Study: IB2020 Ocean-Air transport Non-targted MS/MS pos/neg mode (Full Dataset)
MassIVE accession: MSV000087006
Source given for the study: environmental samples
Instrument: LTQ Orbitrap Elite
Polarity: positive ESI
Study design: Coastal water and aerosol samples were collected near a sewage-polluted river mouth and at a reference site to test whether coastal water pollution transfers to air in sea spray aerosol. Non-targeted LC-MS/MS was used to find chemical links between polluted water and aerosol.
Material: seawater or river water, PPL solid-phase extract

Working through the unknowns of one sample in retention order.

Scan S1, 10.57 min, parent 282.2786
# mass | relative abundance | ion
83.085 | 0.151 | C6H11+
95.085 | 0.122 | C7H11+
97.101 | 0.218 | C7H13+
111.116 | 0.149 | C8H15+
114.091 | 0.148 | C6H12NO+
135.116 | 0.169 | C10H15+
149.132 | 0.154 | C11H17+
247.241 | 0.463 | C18H31+ (H2O + NH3 lost)
265.252 | 0.364 | C18H33O+ (NH3 lost)
282.278 | 1.000 | C18H36NO+ (precursor)
A weak lead: FA 18:1 amide, C18H35NO, [M+H]+.

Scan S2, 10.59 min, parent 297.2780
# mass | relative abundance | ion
83.085 | 0.299 | C6H11+
95.085 | 0.279 | C7H11+
97.101 | 0.374 | C7H13+
111.116 | 0.260 | C8H15+
121.100 | 0.279 | C9H13+
135.116 | 0.407 | C10H15+
149.132 | 0.419 | C11H17+
163.147 | 0.299 | C12H19+
247.241 | 1.000 | C18H31+ (CH6O2 lost)
265.251 | 0.598 | C18H33O+ (CH4O lost)
Ion C19H37O2+, likely [M+H]+ of C19H36O2; structure open.

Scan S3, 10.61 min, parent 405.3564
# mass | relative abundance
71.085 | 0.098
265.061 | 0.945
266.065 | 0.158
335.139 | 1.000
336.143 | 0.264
Best ion formula, uncertain: C23H49O5+. This scan alone may not settle the call. Some main peaks are unassigned, so the spectrum may be mixed.
